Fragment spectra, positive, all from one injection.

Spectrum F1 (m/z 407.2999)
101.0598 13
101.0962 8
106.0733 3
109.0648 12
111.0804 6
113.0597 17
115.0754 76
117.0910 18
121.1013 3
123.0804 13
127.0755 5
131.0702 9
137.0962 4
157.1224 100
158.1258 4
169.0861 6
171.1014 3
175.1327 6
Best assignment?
Best ion formula, uncertain: C21H43O7+. Elutes at 6.0 min.
Annotated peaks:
101.0598: C5H9O2+
101.0962: C6H13O+
109.0648: C7H9O+
111.0804: C7H11O+
113.0597: C6H9O2+
115.0754: C6H11O2+
117.0910: C6H13O2+
127.0755: C7H11O2+
131.0702: C6H11O3+
157.1224: C9H17O2+
169.0861: C9H13O3+
175.1327: C9H19O3+

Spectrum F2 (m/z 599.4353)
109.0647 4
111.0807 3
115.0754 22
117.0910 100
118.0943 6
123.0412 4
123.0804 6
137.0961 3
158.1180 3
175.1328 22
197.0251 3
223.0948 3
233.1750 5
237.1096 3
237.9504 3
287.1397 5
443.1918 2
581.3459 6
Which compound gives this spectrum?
[M+H]+ of C30H62O11; best candidate, uncertain: PPG (10), CC(O)COC(C)COC(C)COC(C)COC(C)COC(C)COC(C)COC(C)COC(C)COC(C)CO. Class: Organooxygen compounds. Elutes at 6.0 min.
Annotated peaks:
115.0754: C6H11O2+
117.0910: C6H13O2+
175.1328: C9H19O3+
233.1750: C12H25O4+
Structure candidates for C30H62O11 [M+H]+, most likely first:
PPG (10), CC(O)COC(C)COC(C)COC(C)COC(C)COC(C)COC(C)COC(C)COC(C)COC(C)CO, p=0.50
not listed, p=0.50

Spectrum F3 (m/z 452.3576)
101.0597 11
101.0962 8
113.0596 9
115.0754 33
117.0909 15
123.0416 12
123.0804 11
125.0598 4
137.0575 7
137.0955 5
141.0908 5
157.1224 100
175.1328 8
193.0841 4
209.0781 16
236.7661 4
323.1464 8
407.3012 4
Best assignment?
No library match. Formula candidates: C23H50NO7+, score 0.25. Low-mass fragments fit 157.1224 C9H17O2+, 115.0754 C6H11O2+, 101.0962 C6H13O+. Elutes at 6.0 min.

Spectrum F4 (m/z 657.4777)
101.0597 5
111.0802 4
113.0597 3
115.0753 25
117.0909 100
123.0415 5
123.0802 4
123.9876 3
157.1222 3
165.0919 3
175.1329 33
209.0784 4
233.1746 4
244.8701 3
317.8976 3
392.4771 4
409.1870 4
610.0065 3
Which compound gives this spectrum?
Likely PPG (11), CC(O)COC(C)COC(C)COC(C)COC(C)COC(C)COC(C)COC(C)COC(C)COC(C)COC(C)CO (C33H68O12, [M+H]+). Class: Organooxygen compounds. Elutes at 6.4 min.
Annotated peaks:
101.0597: C5H9O2+
111.0802: C7H11O+
115.0753: C6H11O2+
117.0909: C6H13O2+
175.1329: C9H19O3+
233.1746: C12H25O4+
Structure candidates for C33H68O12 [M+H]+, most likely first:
PPG (11), CC(O)COC(C)COC(C)COC(C)COC(C)COC(C)COC(C)COC(C)COC(C)COC(C)COC(C)CO, p=0.80
not listed, p=0.20

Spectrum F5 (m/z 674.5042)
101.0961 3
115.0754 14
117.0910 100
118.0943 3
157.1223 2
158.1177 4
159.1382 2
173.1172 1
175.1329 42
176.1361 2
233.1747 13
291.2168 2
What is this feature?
Likely PPG (11), CC(O)COC(C)COC(C)COC(C)COC(C)COC(C)COC(C)COC(C)COC(C)COC(C)COC(C)CO (C33H68O12, [M+NH4]+). Class: Organooxygen compounds. Elutes at 6.4 min.
Annotated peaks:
115.0754: C6H11O2+
117.0910: C6H13O2+
158.1177: C8H16NO2+
175.1329: C9H19O3+
233.1747: C12H25O4+
Structure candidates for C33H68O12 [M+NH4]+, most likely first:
PPG (11), CC(O)COC(C)COC(C)COC(C)COC(C)COC(C)COC(C)COC(C)COC(C)COC(C)COC(C)CO, p=0.71
not listed, p=0.29

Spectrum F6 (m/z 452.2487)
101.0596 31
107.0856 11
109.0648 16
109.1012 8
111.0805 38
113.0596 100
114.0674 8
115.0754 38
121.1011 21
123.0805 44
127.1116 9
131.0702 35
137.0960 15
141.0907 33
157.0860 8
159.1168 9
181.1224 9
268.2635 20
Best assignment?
C20H38NO10+; most likely C20H34O10 as [M+NH4]+. No structure assigned. Another ion of the same compound would help confirm this. Elutes at 6.5 min.
Annotated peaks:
101.0596: C5H9O2+
107.0856: C8H11+
109.0648: C7H9O+
109.1012: C8H13+
111.0805: C7H11O+
113.0596: C6H9O2+
115.0754: C6H11O2+
121.1011: C9H13+
127.1116: C8H15O+
131.0702: C6H11O3+
137.0960: C9H13O+
141.0907: C8H13O2+
157.0860: C8H13O3+
159.1168: C12H15+
181.1224: C11H17O2+
268.2635: C17H34NO+

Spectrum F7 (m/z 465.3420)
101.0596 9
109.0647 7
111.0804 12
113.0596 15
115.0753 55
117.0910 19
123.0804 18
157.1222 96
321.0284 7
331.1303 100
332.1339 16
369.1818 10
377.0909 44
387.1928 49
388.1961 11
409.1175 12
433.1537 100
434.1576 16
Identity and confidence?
Best ion formula, uncertain: C24H49O8+. Much of the strong signal is not assigned to this ion. Elutes at 6.6 min.

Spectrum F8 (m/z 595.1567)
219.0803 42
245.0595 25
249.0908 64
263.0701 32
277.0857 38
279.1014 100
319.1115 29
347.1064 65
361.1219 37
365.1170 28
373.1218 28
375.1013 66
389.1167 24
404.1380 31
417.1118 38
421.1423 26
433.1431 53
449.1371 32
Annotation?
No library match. Formula candidates: C27H32O13P+, score 0.24. Elutes at 6.7 min.

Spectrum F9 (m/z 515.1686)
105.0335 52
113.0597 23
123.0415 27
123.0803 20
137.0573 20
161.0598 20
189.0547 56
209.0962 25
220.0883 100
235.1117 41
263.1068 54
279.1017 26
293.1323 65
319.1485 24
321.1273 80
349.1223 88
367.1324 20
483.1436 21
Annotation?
Best ion formula, uncertain: C30H27O8+. This scan alone may not settle the call. Elutes at 6.7 min.
Annotated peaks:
105.0335: C7H5O+
113.0597: C6H9O2+
161.0598: C10H9O2+
189.0547: C11H9O3+
209.0962: C15H13O+
220.0883: C16H12O+•
235.1117: C17H15O+
263.1068: C18H15O2+
279.1017: C18H15O3+
293.1323: C23H17+
319.1485: C25H19+
321.1273: C24H17O+
349.1223: C25H17O2+
367.1324: C25H19O3+
483.1436: C29H23O7+

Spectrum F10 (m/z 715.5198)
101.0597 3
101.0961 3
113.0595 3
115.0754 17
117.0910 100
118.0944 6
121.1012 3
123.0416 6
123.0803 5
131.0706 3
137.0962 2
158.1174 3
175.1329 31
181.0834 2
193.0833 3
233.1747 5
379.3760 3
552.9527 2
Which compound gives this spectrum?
[M+H]+ of C36H74O13; best candidate, uncertain: PPG (12), CC(O)COC(C)COC(C)COC(C)COC(C)COC(C)COC(C)COC(C)COC(C)COC(C)COC(C)COC(C)CO. Class: Organooxygen compounds. Elutes at 6.8 min.
Annotated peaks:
115.0754: C6H11O2+
117.0910: C6H13O2+
175.1329: C9H19O3+
233.1747: C12H25O4+
Structure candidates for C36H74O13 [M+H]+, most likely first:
PPG (12), CC(O)COC(C)COC(C)COC(C)COC(C)COC(C)COC(C)COC(C)COC(C)COC(C)COC(C)COC(C)CO, p=0.66
not listed, p=0.34

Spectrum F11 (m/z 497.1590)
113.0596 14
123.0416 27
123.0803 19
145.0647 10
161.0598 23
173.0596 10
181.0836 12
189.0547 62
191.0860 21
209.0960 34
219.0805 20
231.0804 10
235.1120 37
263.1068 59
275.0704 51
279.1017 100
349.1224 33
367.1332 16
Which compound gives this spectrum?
Best ion formula, uncertain: C30H25O7+. Elutes at 6.8 min.
Annotated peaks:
113.0596: C6H9O2+
145.0647: C10H9O+
161.0598: C10H9O2+
173.0596: C11H9O2+
189.0547: C11H9O3+
191.0860: C15H11+
209.0960: C15H13O+
219.0805: C16H11O+
231.0804: C17H11O+
235.1120: C17H15O+
263.1068: C18H15O2+
275.0704: C18H11O3+
279.1017: C18H15O3+
349.1224: C25H17O2+
367.1332: C25H19O3+

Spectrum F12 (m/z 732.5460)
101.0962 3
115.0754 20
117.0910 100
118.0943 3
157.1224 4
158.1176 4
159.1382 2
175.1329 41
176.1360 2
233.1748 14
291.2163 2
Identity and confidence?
Likely PPG (12), CC(O)COC(C)COC(C)COC(C)COC(C)COC(C)COC(C)COC(C)COC(C)COC(C)COC(C)COC(C)CO (C36H74O13, [M+NH4]+). Class: Organooxygen compounds. Elutes at 6.9 min.
Annotated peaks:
115.0754: C6H11O2+
117.0910: C6H13O2+
157.1224: C9H17O2+
175.1329: C9H19O3+
233.1748: C12H25O4+
Structure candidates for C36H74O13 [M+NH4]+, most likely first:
PPG (12), CC(O)COC(C)COC(C)COC(C)COC(C)COC(C)COC(C)COC(C)COC(C)COC(C)COC(C)COC(C)CO, p=0.89
not listed, p=0.11

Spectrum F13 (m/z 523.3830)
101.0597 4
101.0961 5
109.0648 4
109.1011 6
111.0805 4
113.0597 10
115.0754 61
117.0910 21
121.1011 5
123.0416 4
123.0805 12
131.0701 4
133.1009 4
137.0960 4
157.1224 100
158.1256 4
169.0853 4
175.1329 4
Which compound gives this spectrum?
Best ion formula, uncertain: C27H55O9+. Another ion of the same compound would help confirm this. Elutes at 6.9 min.
Annotated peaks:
101.0597: C5H9O2+
101.0961: C6H13O+
109.1011: C8H13+
113.0597: C6H9O2+
115.0754: C6H11O2+
117.0910: C6H13O2+
121.1011: C9H13+
137.0960: C9H13O+
157.1224: C9H17O2+
175.1329: C9H19O3+

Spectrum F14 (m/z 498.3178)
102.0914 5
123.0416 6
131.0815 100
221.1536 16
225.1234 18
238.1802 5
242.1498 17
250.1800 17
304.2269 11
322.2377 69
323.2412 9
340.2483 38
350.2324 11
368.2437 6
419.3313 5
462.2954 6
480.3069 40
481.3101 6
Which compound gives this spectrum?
Best ion formula, uncertain: C25H44N3O7+. Elutes at 7.0 min.
Annotated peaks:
102.0914: C5H12NO+
131.0815: C5H11N2O2+
221.1536: C14H21O2+
225.1234: C11H17N2O3+
238.1802: C14H24NO2+
242.1498: C11H20N3O3+
250.1800: C15H24NO2+
304.2269: C19H30NO2+
322.2377: C19H32NO3+
340.2483: C19H34NO4+
350.2324: C20H32NO4+
368.2437: C20H34NO5+
462.2954: C25H40N3O5+
480.3069: C25H42N3O6+

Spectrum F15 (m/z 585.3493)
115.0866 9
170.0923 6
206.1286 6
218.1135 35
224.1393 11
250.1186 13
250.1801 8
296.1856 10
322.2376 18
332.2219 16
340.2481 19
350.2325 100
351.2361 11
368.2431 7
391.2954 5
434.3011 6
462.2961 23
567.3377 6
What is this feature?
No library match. Formula candidates: C28H49N4O9+, score 0.37. Low-mass fragments fit 170.0923 C7H12N3O2+, 115.0866 C5H11N2O+. Elutes at 7.1 min.

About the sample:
Sample origin: Streptomyces sp.
MS platform: Q Exactive
Preparation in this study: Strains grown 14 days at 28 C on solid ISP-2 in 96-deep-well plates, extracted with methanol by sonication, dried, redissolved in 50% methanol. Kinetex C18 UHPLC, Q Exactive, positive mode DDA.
Method: C18 reversed phase, positive mode DDA, Q Exactive
Medium: ISP-2 agar
Material: culture extract
Extract: methanol
Time: 14 days
Dataset: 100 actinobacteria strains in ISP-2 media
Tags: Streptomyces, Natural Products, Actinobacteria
